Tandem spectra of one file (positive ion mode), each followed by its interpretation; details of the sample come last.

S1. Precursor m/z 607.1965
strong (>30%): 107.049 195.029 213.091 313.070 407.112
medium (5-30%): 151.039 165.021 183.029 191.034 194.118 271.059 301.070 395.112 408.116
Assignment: Ion C36H31O9+, likely [M+H]+ of C36H30O9; structure open. Retention time: 4.9 min.
Peaks: 107.049 C7H7O+; 151.039 C8H7O3+; 183.029 C8H7O5+; 191.034 C10H7O4+; 195.029 C9H7O5+; 213.091 C14H13O2+; 271.059 C15H11O5+; 301.070 C16H13O6+; 313.070 C17H13O6+; 395.112 C22H19O7+; 407.112 C23H19O7+

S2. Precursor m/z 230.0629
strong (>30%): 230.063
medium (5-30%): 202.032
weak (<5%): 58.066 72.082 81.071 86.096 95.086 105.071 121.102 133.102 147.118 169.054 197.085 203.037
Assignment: Ion C13H12NOS+, likely [M+H]+ of C13H11NOS; structure open. Retention time: 4.7 min.

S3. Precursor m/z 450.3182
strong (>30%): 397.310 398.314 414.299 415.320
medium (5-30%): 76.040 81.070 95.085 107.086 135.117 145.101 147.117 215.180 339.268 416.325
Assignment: Ion formula C26H44NO5+; adduct and structure open. Class: Steroids and steroid derivatives. Retention time: 4.6 min.
Peaks: 76.040 C2H6NO2+; 81.070 C6H9+; 95.085 C7H11+; 107.086 C8H11+; 135.117 C10H15+; 145.101 C11H13+; 147.117 C11H15+; 215.180 C16H23+; 339.268 C24H35O+; 414.299 C26H40NO3+

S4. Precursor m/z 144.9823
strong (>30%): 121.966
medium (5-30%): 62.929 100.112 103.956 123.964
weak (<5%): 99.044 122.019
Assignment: Reads as inorganic or metal-containing ion. Retention time: 4.7 min.

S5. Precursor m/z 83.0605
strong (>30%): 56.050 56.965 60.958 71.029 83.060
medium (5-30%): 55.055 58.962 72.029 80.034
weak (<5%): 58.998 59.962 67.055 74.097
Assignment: Ion formula C4H7N2+; adduct and structure open. This scan alone may not settle the call. Some main peaks are unassigned, so the spectrum may be mixed. Retention time: 4.6 min.

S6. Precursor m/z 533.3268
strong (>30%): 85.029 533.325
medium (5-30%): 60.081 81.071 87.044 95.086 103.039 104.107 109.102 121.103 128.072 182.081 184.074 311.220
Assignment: Ion formula probably C26H49N2O7S+. This scan alone may not settle the call. Retention time: 4.6 min.
Peaks: 60.081 C3H10N+; 81.071 C6H9+; 85.029 C4H5O2+; 87.044 C4H7O2+; 95.086 C7H11+; 103.039 C4H7O3+; 104.107 C5H14NO+; 109.102 C8H13+; 121.103 C9H13+; 182.081 C9H12NO3+; 533.325 C26H49N2O7S+ precursor

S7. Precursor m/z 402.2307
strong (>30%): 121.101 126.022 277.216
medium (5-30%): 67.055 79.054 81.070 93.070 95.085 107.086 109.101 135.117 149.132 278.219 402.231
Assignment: Tentatively the lipid FA 18:3;O amide of taurine (C20H35NO5S, [M+H]+). Retention time: 4.8 min.
Peaks: 67.055 C5H7+; 79.054 C6H7+; 81.070 C6H9+; 93.070 C7H9+; 95.085 C7H11+; 107.086 C8H11+; 109.101 C8H13+; 121.101 C9H13+; 126.022 C2H8NO3S+; 135.117 C10H15+; 149.132 C11H17+; 277.216 C18H29O2+; 402.231 C20H36NO5S+ precursor

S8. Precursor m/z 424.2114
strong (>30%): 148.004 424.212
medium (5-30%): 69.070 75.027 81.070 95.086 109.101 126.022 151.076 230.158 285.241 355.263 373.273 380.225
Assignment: Ion C20H35NNaO5S+, likely [M+Na]+ of C20H35NO5S; structure open. Class: Fatty Acyls. Retention time: 4.8 min.
Peaks: 69.070 C5H9+; 75.027 C3H7S+; 81.070 C6H9+; 95.086 C7H11+; 109.101 C8H13+; 126.022 C2H8NO3S+; 151.076 C9H11O2+; 230.158 C12H24NOS+; 285.241 C17H33O3+; 380.225 C19H35NNaO3S+; 424.212 C20H35NNaO5S+ precursor

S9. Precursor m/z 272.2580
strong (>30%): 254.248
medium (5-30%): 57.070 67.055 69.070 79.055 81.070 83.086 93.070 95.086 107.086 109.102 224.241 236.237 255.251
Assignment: Ion C16H34NO2+, likely [M+H]+ of C16H33NO2; structure open. Retention time: 4.6 min.
Peaks: 57.070 C4H9+; 67.055 C5H7+; 69.070 C5H9+; 79.055 C6H7+; 81.070 C6H9+; 83.086 C6H11+; 93.070 C7H9+; 95.086 C7H11+; 107.086 C8H11+; 109.102 C8H13+; 236.237 C16H30N+; 254.248 C16H32NO+

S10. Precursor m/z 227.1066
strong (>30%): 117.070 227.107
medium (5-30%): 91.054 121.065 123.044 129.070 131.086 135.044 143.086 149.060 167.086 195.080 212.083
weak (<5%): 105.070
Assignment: Tentatively Pinosylvin methyl ether, COc1cc(O)cc(C=Cc2ccccc2)c1 (C15H14O2, [M+H]+). Class: Stilbenes. Retention time: 4.9 min.
Peaks: 91.054 C7H7+; 105.070 C8H9+; 117.070 C9H9+; 121.065 C8H9O+; 123.044 C7H7O2+; 129.070 C10H9+; 131.086 C10H11+; 135.044 C8H7O2+; 143.086 C11H11+; 149.060 C9H9O2+; 167.086 C13H11+; 195.080 C14H11O+; 227.107 C15H15O2+ precursor
Chance of each structure for C15H14O2 [M+H]+: Pinosylvin methyl ether, COc1cc(O)cc(C=Cc2ccccc2)c1 65%; C=C1C(OC)=CC(=O)C1C=Cc1ccccc1 4%; 5-methoxy-2-[(E)-2-phenylethenyl]phenol, COc1ccc(C=Cc2ccccc2)c(O)c1 3%; not listed 28%

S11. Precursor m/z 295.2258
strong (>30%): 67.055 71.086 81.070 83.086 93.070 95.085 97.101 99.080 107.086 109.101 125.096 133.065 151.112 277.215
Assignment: Ion formula C18H31O3+; adduct and structure open. This scan alone may not settle the call. Retention time: 4.8 min.
Peaks: 67.055 C5H7+; 71.086 C5H11+; 81.070 C6H9+; 83.086 C6H11+; 93.070 C7H9+; 95.085 C7H11+; 97.101 C7H13+; 99.080 C6H11O+; 107.086 C8H11+; 109.101 C8H13+; 125.096 C8H13O+; 133.065 C9H9O+; 151.112 C10H15O+; 277.215 C18H29O2+

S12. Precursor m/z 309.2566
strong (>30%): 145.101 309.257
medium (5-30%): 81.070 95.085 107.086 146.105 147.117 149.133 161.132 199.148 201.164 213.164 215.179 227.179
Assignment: Ion formula probably C23H33+. Retention time: 4.8 min.
Peaks: 81.070 C6H9+; 95.085 C7H11+; 107.086 C8H11+; 145.101 C11H13+; 147.117 C11H15+; 149.133 C11H17+; 161.132 C12H17+; 199.148 C15H19+; 201.164 C15H21+; 213.164 C16H21+; 215.179 C16H23+; 227.179 C17H23+; 309.257 C23H33+ precursor

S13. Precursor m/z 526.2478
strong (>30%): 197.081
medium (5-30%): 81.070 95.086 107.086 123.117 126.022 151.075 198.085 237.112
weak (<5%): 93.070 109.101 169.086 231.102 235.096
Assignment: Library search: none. No confident formula. By mass alone: 123.117 C9H15+, 107.086 C8H11+, 95.086 C7H11+, 81.070 C6H9+. Retention time: 4.7 min.

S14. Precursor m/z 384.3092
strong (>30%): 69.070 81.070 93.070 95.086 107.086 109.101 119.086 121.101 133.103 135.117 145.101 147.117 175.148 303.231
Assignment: Ion formula probably C22H42NO4+. Retention time: 4.8 min.
Peaks: 69.070 C5H9+; 81.070 C6H9+; 93.070 C7H9+; 95.086 C7H11+; 107.086 C8H11+; 109.101 C8H13+; 119.086 C9H11+; 121.101 C9H13+; 135.117 C10H15+; 145.101 C11H13+; 147.117 C11H15+; 175.148 C13H19+; 303.231 C20H31O2+

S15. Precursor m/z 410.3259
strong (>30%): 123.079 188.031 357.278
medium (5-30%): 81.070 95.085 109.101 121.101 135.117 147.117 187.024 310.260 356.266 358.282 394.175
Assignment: Tentatively ChenoDeoxyCholic acid, CC(CCC(=O)O)C1CCC2C3C(O)CC4CC(O)CCC4(C)C3CCC12C or a related isomer (C24H40O4, [M+NH4]+). Class: Steroids and steroid derivatives. Retention time: 4.8 min.
Peaks: 81.070 C6H9+; 95.085 C7H11+; 109.101 C8H13+; 121.101 C9H13+; 123.079 C8H11O+; 135.117 C10H15+; 147.117 C11H15+; 357.278 C24H37O2+

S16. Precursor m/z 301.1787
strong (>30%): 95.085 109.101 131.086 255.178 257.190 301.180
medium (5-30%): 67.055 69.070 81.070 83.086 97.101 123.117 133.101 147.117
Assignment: Tentatively Angustanoic acid G, CC(=O)c1ccc2c(c1)CCC1C(C)(C(=O)O)CCCC21C or a related isomer (C19H24O3, [M+H]+). Class: Prenol lipids. Retention time: 4.8 min.
Peaks: 67.055 C5H7+; 69.070 C5H9+; 81.070 C6H9+; 83.086 C6H11+; 95.085 C7H11+; 97.101 C7H13+; 109.101 C8H13+; 123.117 C9H15+; 131.086 C10H11+; 133.101 C10H13+; 147.117 C11H15+; 257.190 C18H25O+; 301.180 C19H25O3+ precursor
Chance of each structure for C19H24O3 [M+H]+: Angustanoic acid G, CC(=O)c1ccc2c(c1)CCC1C(C)(C(=O)O)CCCC21C 33%; not listed 67%

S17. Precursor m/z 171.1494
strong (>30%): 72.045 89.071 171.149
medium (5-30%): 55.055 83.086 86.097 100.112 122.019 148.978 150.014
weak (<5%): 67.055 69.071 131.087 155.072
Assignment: Tentatively 3-Cyclohexyl-1,1-dimethylurea, CN(C)C(=O)NC1CCCCC1 (C9H18N2O, [M+H]+). Retention time: 4.9 min.
Peaks: 55.055 C4H7+; 67.055 C5H7+; 72.045 C3H6NO+; 83.086 C6H11+; 86.097 C5H12N+; 89.071 C3H9N2O+; 100.112 C6H14N+; 171.149 C9H19N2O+ precursor
Chance of each structure for C9H18N2O [M+H]+: 3-Cyclohexyl-1,1-dimethylurea, CN(C)C(=O)NC1CCCCC1 62%; not listed 38%

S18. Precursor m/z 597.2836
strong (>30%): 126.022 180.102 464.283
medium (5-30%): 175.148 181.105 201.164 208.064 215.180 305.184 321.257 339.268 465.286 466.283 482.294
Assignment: [M+NH4]+ of C26H45NO9S2; probably Taurochenodeoxycholic acid 3-sulfate, CC(CCC(=O)NCCS(=O)(=O)O)C1CCC2C3C(O)CC4CC(OS(=O)(=O)O)CCC4(C)C3CCC12C or a near isomer. Class: Steroids and steroid derivatives. Retention time: 4.6 min.
Peaks: 126.022 C2H8NO3S+; 175.148 C13H19+; 180.102 C10H14NO2+; 201.164 C15H21+; 208.064 C7H14NO4S+; 215.180 C16H23+; 339.268 C24H35O+; 482.294 C23H48NO5S2+
Chance of each structure for C26H45NO9S2 [M+NH4]+: Taurochenodeoxycholic acid 3-sulfate, CC(CCC(=O)NCCS(=O)(=O)O)C1CCC2C3C(O)CC4CC(OS(=O)(=O)O)CCC4(C)C3CCC12C 37%; Taurochenodeoxycholic acid 7-sulfate, CC(CCC(=O)NCCS(=O)(=O)O)C1CCC2C3C(OS(=O)(=O)O)CC4CC(O)CCC4(C)C3CCC12C 12%; taurodeoxycholic acid 3-sulfate, CC(CCC(=O)NCCS(=O)(=O)O)C1CCC2C3CCC4CC(OS(=O)(=O)O)CCC4(C)C3CC(O)C12C 9%; not listed 42%

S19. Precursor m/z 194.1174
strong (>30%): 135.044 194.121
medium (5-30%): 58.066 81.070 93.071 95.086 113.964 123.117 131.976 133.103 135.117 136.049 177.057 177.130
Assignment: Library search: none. Ranked ion formulas (unconfirmed): C11H16NO2+, score 0.43. Neutral losses: C3H9N to 135.044. By mass alone: 135.117 C10H15+, 123.117 C9H15+, 95.086 C7H11+, 93.071 C7H9+, 81.070 C6H9+, 58.066 C3H8N+. Retention time: 4.6 min.

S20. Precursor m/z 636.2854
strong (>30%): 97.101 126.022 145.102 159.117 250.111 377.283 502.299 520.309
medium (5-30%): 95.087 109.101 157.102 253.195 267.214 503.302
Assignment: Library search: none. No confident formula. By mass alone: 157.102 C12H13+, 145.102 C11H13+, 109.101 C8H13+, 97.101 C7H13+, 95.087 C7H11+. Retention time: 4.6 min.

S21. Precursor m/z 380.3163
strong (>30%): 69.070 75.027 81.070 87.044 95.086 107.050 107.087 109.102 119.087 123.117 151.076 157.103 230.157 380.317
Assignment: Ion formula probably C23H42NO3+. This scan alone may not settle the call. Retention time: 4.7 min.
Peaks: 69.070 C5H9+; 81.070 C6H9+; 87.044 C4H7O2+; 95.086 C7H11+; 107.050 C7H7O+; 107.087 C8H11+; 109.102 C8H13+; 119.087 C9H11+; 123.117 C9H15+; 151.076 C9H11O2+; 380.317 C23H42NO3+ precursor

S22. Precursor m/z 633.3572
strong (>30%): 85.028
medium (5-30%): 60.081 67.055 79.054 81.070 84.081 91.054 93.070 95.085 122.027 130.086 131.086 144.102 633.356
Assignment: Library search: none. No confident formula. By mass alone: 131.086 C10H11+, 95.085 C7H11+, 93.070 C7H9+, 91.054 C7H7+, 85.028 C4H5O2+, 84.081 C5H10N+, 81.070 C6H9+, 79.054 C6H7+, 67.055 C5H7+, 60.081 C3H10N+. Often a marker: 85.028 (the acylcarnitine marker); isomers are possible. Retention time: 4.9 min.

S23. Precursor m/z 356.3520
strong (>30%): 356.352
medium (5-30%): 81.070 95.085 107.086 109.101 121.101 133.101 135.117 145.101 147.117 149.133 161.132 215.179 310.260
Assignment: Ion formula probably C22H46NO2+. Retention time: 4.9 min.
Peaks: 81.070 C6H9+; 95.085 C7H11+; 107.086 C8H11+; 109.101 C8H13+; 121.101 C9H13+; 133.101 C10H13+; 135.117 C10H15+; 147.117 C11H15+; 149.133 C11H17+; 161.132 C12H17+; 356.352 C22H46NO2+ precursor

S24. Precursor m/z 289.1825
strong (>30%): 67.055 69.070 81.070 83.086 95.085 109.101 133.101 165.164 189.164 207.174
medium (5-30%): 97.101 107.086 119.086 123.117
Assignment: Ion C18H25O3+, likely [M+H]+ of C18H24O3; structure open. This scan alone may not settle the call. Retention time: 4.8 min.
Peaks: 67.055 C5H7+; 69.070 C5H9+; 81.070 C6H9+; 83.086 C6H11+; 95.085 C7H11+; 97.101 C7H13+; 107.086 C8H11+; 109.101 C8H13+; 119.086 C9H11+; 123.117 C9H15+; 133.101 C10H13+; 165.164 C12H21+; 189.164 C14H21+; 207.174 C14H23O+

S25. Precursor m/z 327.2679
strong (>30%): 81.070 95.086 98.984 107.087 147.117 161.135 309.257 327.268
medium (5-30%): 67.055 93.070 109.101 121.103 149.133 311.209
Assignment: Ion formula C23H35O+; adduct and structure open. Retention time: 4.7 min.
Peaks: 67.055 C5H7+; 81.070 C6H9+; 93.070 C7H9+; 95.086 C7H11+; 107.087 C8H11+; 109.101 C8H13+; 147.117 C11H15+; 149.133 C11H17+; 309.257 C23H33+; 327.268 C23H35O+ precursor

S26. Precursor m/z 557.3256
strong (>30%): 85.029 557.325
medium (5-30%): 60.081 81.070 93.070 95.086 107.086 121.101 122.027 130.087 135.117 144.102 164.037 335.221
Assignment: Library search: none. No confident formula. By mass alone: 135.117 C10H15+, 121.101 C9H13+, 107.086 C8H11+, 95.086 C7H11+, 93.070 C7H9+, 85.029 C4H5O2+, 81.070 C6H9+, 60.081 C3H10N+. Often a marker: 85.029 (the acylcarnitine marker); isomers are possible. Retention time: 4.6 min.

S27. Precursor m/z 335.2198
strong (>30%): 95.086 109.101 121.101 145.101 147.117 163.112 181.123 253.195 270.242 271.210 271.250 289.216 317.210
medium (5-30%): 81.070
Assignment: Ion formula C20H31O4+; adduct and structure open. This scan alone may not settle the call. Retention time: 4.6 min.
Peaks: 81.070 C6H9+; 95.086 C7H11+; 109.101 C8H13+; 121.101 C9H13+; 145.101 C11H13+; 147.117 C11H15+; 163.112 C11H15O+; 181.123 C11H17O2+; 253.195 C19H25+; 289.216 C19H29O2+; 317.210 C20H29O3+
Chance of each structure for C20H30O4 [M+H]+: Agathic acid, C=C1CCC2C(C)(C(=O)O)CCCC2(C)C1CCC(C)=CC(=O)O 21%; CC1(C(=O)O)CCCC2(C)C3CCC4CC3(CCC12)CC4C(=O)O 8%; C=CC1(C)CC(O)C2(CCC3C(C)(C(=O)O)CCCC3(C)C2=O)C1 4%; not listed 67%

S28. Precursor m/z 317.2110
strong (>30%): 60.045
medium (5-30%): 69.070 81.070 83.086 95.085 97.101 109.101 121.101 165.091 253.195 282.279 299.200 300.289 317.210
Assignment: Ion C20H29O3+, likely [M+H]+ of C20H28O3; structure open. Some main peaks are unassigned, so the spectrum may be mixed. Retention time: 4.9 min.

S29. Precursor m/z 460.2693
strong (>30%): 119.086
medium (5-30%): 107.086 120.089 135.081
weak (<5%): 69.034
Assignment: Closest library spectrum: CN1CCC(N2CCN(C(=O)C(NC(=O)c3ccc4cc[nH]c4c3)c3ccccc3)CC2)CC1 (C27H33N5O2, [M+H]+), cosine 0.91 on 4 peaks; too weak to name it. No confident formula. By mass alone: 119.086 C9H11+, 107.086 C8H11+. Retention time: 4.9 min.

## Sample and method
Organism: Mus musculus
Instrument: Q-Exactive
Preparation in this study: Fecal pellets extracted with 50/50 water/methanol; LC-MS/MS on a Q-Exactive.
This injection: medium: high-fat diet; cage: 3; latitude and longitude as deposited: 32.84 N, 117.26 W; setting: On counter; treatment: room air control; genotype: LDLR knockout; dose: 8 weeks; time: collection 2; extract: 50/50 water/methanol; material: feces
Project: Mouse Fecal Metabolites
MassIVE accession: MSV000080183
